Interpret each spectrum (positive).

MsmsSpectrum(Spectrum=1, Z="1+", ParentMz=287.1477, peaks={114.0917: 11, 158.1175: 21, 214.0586: (830, "C9H9N3NaO2+ (C4H11N lost)"), 215.0620: 95, 232.0693: 16, 270.1208: 15, 287.1476: (999, "precursor")})
Assignment: Tentative composition C13H20N4NaO2+. Another ion of the same compound would help confirm this. (p = 0.73). Retention time: 2.7 min.

MsmsSpectrum(Spectrum=2, Z="1+", ParentMz=490.3223, peaks={87.0446: (65, "C4H7O2+"), 89.0602: (859, "C4H9O2+"), 90.0636: 44, 103.0758: (999, "C5H11O2+ from *CCOCCOC"), 104.0791: 62, 117.0913: 30, 131.0705: 26, 133.0860: 617, 134.0892: 51, 147.1015: (400, "C7H15O3+ from *CCOCCOCCOC"), 148.1048: 38, 175.0963: 12, 177.1121: (169, "C8H17O4+"), 178.1156: 19, 191.1277: 21, 221.1385: 36, 429.2717: 10, 473.2954: (110, "C21H45O11+ (NH3 lost)"), 474.2983: 40, 490.3220: (27, "precursor")})
Assignment: [M+NH4]+ of C21H44O11, probably COCCOCCOCCOCCOCCOCCOCCOCCOCCOCCO. Class: Organooxygen compounds. (p = 0.75). Retention time: 2.7 min.
Structure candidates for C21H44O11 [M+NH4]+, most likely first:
- 0.75 COCCOCCOCCOCCOCCOCCOCCOCCOCCOCCO
- 0.25 other

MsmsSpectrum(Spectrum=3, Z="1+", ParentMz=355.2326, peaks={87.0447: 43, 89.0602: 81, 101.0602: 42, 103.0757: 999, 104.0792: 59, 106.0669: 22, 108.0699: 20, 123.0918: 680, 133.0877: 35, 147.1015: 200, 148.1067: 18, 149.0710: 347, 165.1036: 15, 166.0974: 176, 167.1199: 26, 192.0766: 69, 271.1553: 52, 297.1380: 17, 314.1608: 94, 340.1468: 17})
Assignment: Tentatively COCCOCCOCCOCCOCCOCCOCCOC (C16H34O8, [M+H]+). Retention time: 2.7 min.

MsmsSpectrum(Spectrum=4, Z="1+", ParentMz=341.2161, peaks={85.0662: 33, 87.0446: (79, "C4H7O2+"), 89.0602: (963, "C4H9O2+"), 90.0636: 56, 103.0758: (999, "C5H11O2+"), 104.0791: 62, 123.0918: 69, 129.0927: 36, 133.0860: 492, 134.0910: 49, 143.0954: 11, 147.1017: (242, "C7H15O3+"), 148.1058: 25, 149.0710: 153, 150.0762: 33, 151.0880: 12, 175.0889: 34, 177.1125: (86, "C8H17O4+"), 187.0106: 37, 192.0797: 44, 193.1000: 45, 202.1091: 13, 213.0237: 115, 214.0265: 12, 297.1952: 18, 301.0622: 13, 323.2107: (49, "C15H31O7+ (H2O lost)"), 341.2177: (17, "precursor")})
Assignment: [M+H]+ of C15H32O8; a weak lead is COCCOCCOCCOCCOCCOCCOCCO or something close to it. Class: Organooxygen compounds. (p = 0.52). Retention time: 2.7 min.
Structure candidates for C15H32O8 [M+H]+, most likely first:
- 0.40 COCCOCCOCCOCCOCCOCCOCCO
- 0.60 other

MsmsSpectrum(Spectrum=5, Z="1+", ParentMz=278.1596, peaks={83.0497: 32, 89.0602: (43, "C4H9O2+"), 101.0600: 20, 111.0443: (96, "C6H7O2+"), 126.0913: 12, 127.0754: 23, 129.0547: 36, 149.0233: 13, 151.0964: 13, 155.0702: 680, 156.0735: 72, 173.0808: (404, "C8H13O4+"), 174.0842: 44, 217.1069: (81, "C10H17O5+ (C2H7NO lost)"), 261.1331: (999, "C12H21O6+ (NH3 lost)"), 262.1364: 174, 263.1382: 19})
Assignment: Tentatively 1,4,7,10-tetraoxacyclohexadecane-11,16-dione, O=C1CCCCC(=O)OCCOCCOCCO1 (C12H20O6, [M+NH4]+). (p = 0.61). Retention time: 2.7 min.
Structure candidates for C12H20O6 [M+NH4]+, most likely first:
- 0.61 1,4,7,10-tetraoxacyclohexadecane-11,16-dione, O=C1CCCCC(=O)OCCOCCOCCO1
- 0.39 other

MsmsSpectrum(Spectrum=6, Z="1+", ParentMz=306.1906, peaks={81.0714: 32, 83.0505: 27, 88.0770: 172, 89.0605: (92, "C4H9O2+"), 101.0607: (48, "C5H9O2+"), 102.0922: 40, 111.0444: (223, "C6H7O2+"), 113.0608: 36, 117.0252: 28, 119.1489: 28, 123.1182: (65, "C9H15+"), 129.0564: (61, "C6H9O3+"), 133.0872: 35, 149.0723: 56, 155.0704: 589, 173.0810: (532, "C8H13O4+"), 202.1098: (72, "C9H16NO4+"), 207.0695: 127, 217.1100: (172, "C10H17O5+ (C4H11NO lost)"), 221.0226: 34, 261.1081: 72, 261.1331: (999, "C12H21O6+ (C2H7N lost)"), 265.1696: 68})
Assignment: Tentative composition C14H28NO6+. A better scan would help confirm this. (p = 0.63). Retention time: 2.7 min.

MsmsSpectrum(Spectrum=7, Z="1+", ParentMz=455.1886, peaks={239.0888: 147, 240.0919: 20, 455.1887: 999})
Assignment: Tentative composition C20H32NaO10+. Another ion of the same compound would help confirm this. (p = 0.73). Retention time: 2.7 min.

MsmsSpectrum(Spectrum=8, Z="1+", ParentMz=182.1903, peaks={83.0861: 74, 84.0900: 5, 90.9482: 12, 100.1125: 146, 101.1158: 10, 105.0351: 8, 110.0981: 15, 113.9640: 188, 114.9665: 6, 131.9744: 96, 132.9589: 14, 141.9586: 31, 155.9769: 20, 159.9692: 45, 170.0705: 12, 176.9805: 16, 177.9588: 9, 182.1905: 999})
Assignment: Ion formula C12H24N+; adduct and structure open. Retention time: 2.7 min.

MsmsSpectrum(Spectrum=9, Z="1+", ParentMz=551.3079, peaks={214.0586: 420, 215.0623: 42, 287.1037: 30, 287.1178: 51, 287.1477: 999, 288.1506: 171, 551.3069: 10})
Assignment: Likely formula C13H20N4O2 ([2M+Na]+, ion C26H40N8NaO4+). Class: Benzene and substituted derivatives. Another ion of the same compound would help confirm this. (p = 0.85). Retention time: 2.7 min.

MsmsSpectrum(Spectrum=10, Z="1+", ParentMz=196.2059, peaks={83.0861: (56, "C6H11+ from *C1CCCCC1"), 112.1118: 5, 114.1280: (203, "C7H16N+ from *N(C)C1CCCCC1"), 115.1313: 17, 152.1433: (15, "C10H18N+ (C3H8 lost)"), 196.2060: (999, "precursor")})
Assignment: [M+H]+ of C13H25N, probably N,N-Dicyclohexylmethylamine, CN(C1CCCCC1)C1CCCCC1. (p = 0.88). Retention time: 2.7 min.
Structure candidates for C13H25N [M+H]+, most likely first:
- 0.88 N,N-Dicyclohexylmethylamine, CN(C1CCCCC1)C1CCCCC1
- 0.05 N-hept-6-enylcyclohexanamine, C=CCCCCCNC1CCCCC1
- 0.07 other

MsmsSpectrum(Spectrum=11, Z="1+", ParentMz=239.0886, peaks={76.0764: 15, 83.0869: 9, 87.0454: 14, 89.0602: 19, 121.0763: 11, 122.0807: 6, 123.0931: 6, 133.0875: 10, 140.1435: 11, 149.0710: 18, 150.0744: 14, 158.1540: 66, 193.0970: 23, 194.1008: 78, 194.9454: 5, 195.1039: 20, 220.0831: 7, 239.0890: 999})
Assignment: Ion formula C10H16NaO5+; adduct and structure open. Another ion of the same compound would help confirm this. Retention time: 2.8 min.

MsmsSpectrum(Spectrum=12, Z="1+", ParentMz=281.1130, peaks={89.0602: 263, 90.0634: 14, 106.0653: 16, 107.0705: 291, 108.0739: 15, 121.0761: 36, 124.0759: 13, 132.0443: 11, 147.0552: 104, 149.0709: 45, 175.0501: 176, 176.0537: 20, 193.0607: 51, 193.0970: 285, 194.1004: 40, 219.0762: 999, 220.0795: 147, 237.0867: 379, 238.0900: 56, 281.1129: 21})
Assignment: Ranked ion formulas (unconfirmed): C13H17N2O5+ (score 0.67, explains 80%). Top candidate: [M+H]+ of C13H16N2O5. Assuming C13H17N2O5+: peaks explained: 237.0867 C11H13N2O4+, 219.0762 C11H11N2O3+, 193.0970 C10H13N2O2+, 193.0607 C9H9N2O3+, 175.0501 C9H7N2O2+, 149.0709 C8H9N2O+, 147.0552 C8H7N2O+, 107.0705 C4H11O3+, 89.0602 C4H9O2+. Retention time: 2.8 min.

MsmsSpectrum(Spectrum=13, Z="1+", ParentMz=534.3485, peaks={87.0446: (87, "C4H7O2+"), 89.0602: (883, "C4H9O2+"), 90.0636: 38, 103.0757: (999, "C5H11O2+ from *CCOCCOC"), 104.0791: 61, 107.0705: 11, 117.0912: 36, 131.0703: 31, 133.0860: 638, 134.0892: 46, 147.1015: (420, "C7H15O3+ from *CCOCCOCCOC"), 148.1048: 34, 161.1171: 11, 175.0966: 20, 177.1121: (184, "C8H17O4+"), 178.1152: 19, 191.1275: 24, 221.1384: 35, 447.3464: 14, 517.3220: (92, "C23H49O12+ (NH3 lost)"), 518.3267: 26, 534.3486: (30, "precursor")})
Assignment: [M+NH4]+ of C23H48O12, probably COCCOCCOCCOCCOCCOCCOCCOCCOCCOCCOCCO. Class: Organooxygen compounds. (p = 0.77). Retention time: 2.8 min.
Structure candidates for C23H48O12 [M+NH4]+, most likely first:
- 0.77 COCCOCCOCCOCCOCCOCCOCCOCCOCCOCCOCCO
- 0.23 other

MsmsSpectrum(Spectrum=14, Z="1+", ParentMz=326.1707, peaks={89.0602: (115, "C4H9O2+"), 106.0666: (66, "C7H8N+"), 117.0913: (83, "C6H13O2+"), 121.0775: (56, "C7H9N2+"), 123.0935: (111, "C7H11N2+"), 133.0862: 64, 135.1032: (62, "C6H15O3+"), 149.0709: (454, "C8H9N2O+"), 150.0763: 40, 151.0341: (91, "C3H7N2O5+"), 151.0866: (380, "C8H11N2O+"), 167.0814: (191, "C8H11N2O2+"), 175.0503: (203, "C9H7N2O2+"), 189.1054: 40, 191.0814: (70, "C10H11N2O2+"), 192.0766: (999, "C9H10N3O2+"), 193.0636: (460, "C9H9N2O3+"), 193.0818: 114, 193.1000: (44, "C10H13N2O2+"), 194.0651: 59, 207.1128: (220, "C11H15N2O2+"), 209.0920: (85, "C10H13N2O3+"), 210.0906: 639, 211.0902: 70, 233.0957: 83, 250.1184: (497, "C12H16N3O3+ (C3H8O2 lost)"), 251.1211: 89, 283.1652: (120, "C14H23N2O4+ (HNCO lost)")})
Assignment: Tentative composition C15H24N3O5+. (p = 0.65). Retention time: 2.8 min.

MsmsSpectrum(Spectrum=15, Z="1+", ParentMz=441.2008, peaks={101.0600: 9, 103.0757: 8, 119.0016: 14, 145.0169: 7, 145.0738: 9, 149.0710: 7, 163.0277: 68, 164.0316: 6, 181.0383: (19, "C9H6N2NaO+"), 193.0971: 118, 194.1007: 27, 293.1367: (54, "C15H18N4NaO+"), 294.1408: 9, 300.0865: (99, "C15H11N5NaO+"), 301.0887: 23, 302.0831: 9, 319.1163: (242, "C16H16N4NaO2+"), 320.1194: 57, 441.2008: (999, "precursor")})
Assignment: [M+Na]+ of C23H26N6O2; a weak lead is Cc1ccc(NC(=O)NC(C)c2ccccn2)cc1NC(=O)NC(C)c1ccccn1 or something close to it. Class: Benzene and substituted derivatives. Another ion of the same compound would help confirm this. (p = 0.51). Retention time: 2.8 min.

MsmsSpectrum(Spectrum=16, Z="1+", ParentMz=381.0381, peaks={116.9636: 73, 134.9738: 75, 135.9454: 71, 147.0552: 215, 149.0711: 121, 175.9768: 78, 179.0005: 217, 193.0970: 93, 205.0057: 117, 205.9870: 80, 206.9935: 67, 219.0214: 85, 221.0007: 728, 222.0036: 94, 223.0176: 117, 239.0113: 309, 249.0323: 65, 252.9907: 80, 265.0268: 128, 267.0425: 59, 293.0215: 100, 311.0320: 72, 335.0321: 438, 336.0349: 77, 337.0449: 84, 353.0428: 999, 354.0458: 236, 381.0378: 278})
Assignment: Likely metal adduct ion. (p = 0.66). Retention time: 2.8 min.

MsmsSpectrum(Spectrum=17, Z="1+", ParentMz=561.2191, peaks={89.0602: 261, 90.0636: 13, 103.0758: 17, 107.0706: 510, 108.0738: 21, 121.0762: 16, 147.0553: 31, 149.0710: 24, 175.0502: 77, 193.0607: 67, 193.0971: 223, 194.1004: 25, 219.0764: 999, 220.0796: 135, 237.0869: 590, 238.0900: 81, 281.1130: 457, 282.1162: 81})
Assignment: Low-mass fragments fit 107.0706 C4H11O3+, 89.0602 C4H9O2+. Commonly read as 89.0602 (polyethylene glycol unit), though other structures fit. Retention time: 2.8 min.

MsmsSpectrum(Spectrum=18, Z="1+", ParentMz=450.2335, peaks={83.0498: (54, "C5H7O+"), 101.0599: 18, 111.0444: (129, "C6H7O2+"), 113.0598: 18, 127.0755: 38, 129.0547: 38, 155.0703: 999, 156.0737: 96, 173.0808: (202, "C8H13O4+"), 174.0843: 33, 187.0087: 33, 193.0970: 37, 199.0962: 21, 217.1069: (153, "C10H17O5+"), 218.1102: 17, 219.0766: 25, 257.0491: 29, 261.1332: 30, 280.1053: 17, 284.1006: 16, 345.1549: 20, 363.1425: 235, 364.1456: 65, 389.1799: (108, "C18H29O9+ (C2H7NO lost)"), 390.1858: 20, 433.2067: (776, "C20H33O10+ (NH3 lost)"), 434.2098: 208, 435.2129: 35})
Assignment: [M+NH4]+ of C20H32O10, probably 1,4,7,14,17,20-hexaoxacyclohexacosane-8,13,21,26-tetrone, O=C1CCCCC(=O)OCCOCCOC(=O)CCCCC(=O)OCCOCCO1. Class: Carboxylic acids and derivatives. (p = 0.73). Retention time: 2.9 min.
Structure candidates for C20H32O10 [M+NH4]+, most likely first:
- 0.73 1,4,7,14,17,20-hexaoxacyclohexacosane-8,13,21,26-tetrone, O=C1CCCCC(=O)OCCOCCOC(=O)CCCCC(=O)OCCOCCO1
- 0.27 other

MsmsSpectrum(Spectrum=19, Z="1+", ParentMz=578.3746, peaks={87.0446: (116, "C4H7O2+"), 89.0602: (931, "C4H9O2+"), 90.0634: 46, 103.0757: (999, "C5H11O2+ from *CCOCCOC"), 104.0790: 62, 107.0706: 11, 117.0912: (42, "C6H13O2+"), 131.0703: 37, 133.0859: 635, 134.0892: 45, 147.1015: (384, "C7H15O3+ from *CCOCCOCCOC"), 148.1047: 31, 161.1172: 12, 163.0277: 19, 175.0961: 25, 177.1121: (176, "C8H17O4+"), 178.1149: 16, 191.1275: 20, 193.0970: 34, 221.1382: 33, 265.1639: 11, 283.1752: 12, 300.0864: 67, 447.3468: 13, 561.3474: (53, "C25H53O13+ (NH3 lost)"), 562.3514: 22, 578.3738: (33, "precursor")})
Assignment: [M+NH4]+ of C25H52O13, probably COCCOCCOCCOCCOCCOCCOCCOCCOCCOCCOCCOCCO. Class: Organooxygen compounds. (p = 0.70). Retention time: 2.9 min.
Structure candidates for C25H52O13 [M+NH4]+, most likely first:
- 0.70 COCCOCCOCCOCCOCCOCCOCCOCCOCCOCCOCCOCCO
- 0.30 other

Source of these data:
Species: Homo sapiens
MS platform: Q Exactive
Study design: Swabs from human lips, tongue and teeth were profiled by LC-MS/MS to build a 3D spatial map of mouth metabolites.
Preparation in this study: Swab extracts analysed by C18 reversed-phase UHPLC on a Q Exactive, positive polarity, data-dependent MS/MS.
Method: C18 RP-UHPLC, Q Exactive, positive mode
Material: mouth swab
Project: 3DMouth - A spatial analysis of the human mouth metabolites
Keywords: Human, Swab, Mouth, Teeth
